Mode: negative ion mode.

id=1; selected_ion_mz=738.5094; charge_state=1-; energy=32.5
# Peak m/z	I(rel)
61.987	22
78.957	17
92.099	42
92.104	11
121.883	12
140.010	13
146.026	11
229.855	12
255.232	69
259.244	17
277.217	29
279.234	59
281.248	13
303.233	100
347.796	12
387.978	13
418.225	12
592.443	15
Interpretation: No confident formula. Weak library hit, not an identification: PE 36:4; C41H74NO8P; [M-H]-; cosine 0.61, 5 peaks. Eluted at 191 s.

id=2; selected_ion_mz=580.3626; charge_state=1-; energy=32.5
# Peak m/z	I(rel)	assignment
59.012	11
59.015	4
69.054	4
80.902	4
92.100	4
94.930	5
190.111	4
224.070	8	C7H15NO5P-
281.249	100	C18H33O2-
281.832	5
316.255	5
475.191	5
506.329	8
Interpretation: The ion is C28H55NO9P-. A better scan would help confirm this. Eluted at 135 s.

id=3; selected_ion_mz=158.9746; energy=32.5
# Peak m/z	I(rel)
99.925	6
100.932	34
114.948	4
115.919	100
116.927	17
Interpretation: Likely inorganic or metal-containing ion. Eluted at 88 s.

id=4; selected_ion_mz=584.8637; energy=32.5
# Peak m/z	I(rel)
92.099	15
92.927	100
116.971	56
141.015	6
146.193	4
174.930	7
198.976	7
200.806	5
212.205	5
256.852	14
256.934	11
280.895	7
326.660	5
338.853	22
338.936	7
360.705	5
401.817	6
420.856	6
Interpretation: Likely inorganic or metal-containing ion. The spectrum may be mixed. Eluted at 21 s.

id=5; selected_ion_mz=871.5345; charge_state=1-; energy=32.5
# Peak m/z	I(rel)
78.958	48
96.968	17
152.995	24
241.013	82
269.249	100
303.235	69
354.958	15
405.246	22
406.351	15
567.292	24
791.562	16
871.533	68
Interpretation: The ion is C46H80O13P-. A better scan would help confirm this. Eluted at 177 s.

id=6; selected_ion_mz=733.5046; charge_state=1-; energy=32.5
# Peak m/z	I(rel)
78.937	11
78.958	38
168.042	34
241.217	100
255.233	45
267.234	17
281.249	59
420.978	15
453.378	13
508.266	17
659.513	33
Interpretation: No confident formula. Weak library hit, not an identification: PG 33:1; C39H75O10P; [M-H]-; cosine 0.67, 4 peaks. Eluted at 178 s.

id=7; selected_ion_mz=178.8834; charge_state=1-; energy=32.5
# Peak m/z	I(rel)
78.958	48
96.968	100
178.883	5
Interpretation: Likely inorganic or metal-containing ion. Eluted at 12 s.

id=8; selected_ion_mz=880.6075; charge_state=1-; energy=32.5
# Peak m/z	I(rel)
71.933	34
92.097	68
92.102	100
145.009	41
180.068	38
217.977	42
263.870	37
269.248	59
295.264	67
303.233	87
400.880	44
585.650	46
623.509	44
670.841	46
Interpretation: Ion formula probably C49H87NO10P-. Eluted at 195 s.

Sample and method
Source: Homo sapiens
Acquired on: Thermo Q Exactive Orbitrap
Preparation in this study: Frozen cell pellets extracted with cold methanol (2 million cells/mL), vortexed 30 min at 4 C, centrifuged. Reversed-phase C18 UHPLC on Q Exactive Orbitrap, positive and negative ion modes, full MS 125-1500 m/z plus top 10 MS2.
Sample: extract: methanol; method: negative ion mode, C18 reversed phase; strain: A375; material: melanoma cells; chromatography: Reversed phase; Phenomenex Kinetex C18 (30 x 2.1mm,1.7 um)
Dataset: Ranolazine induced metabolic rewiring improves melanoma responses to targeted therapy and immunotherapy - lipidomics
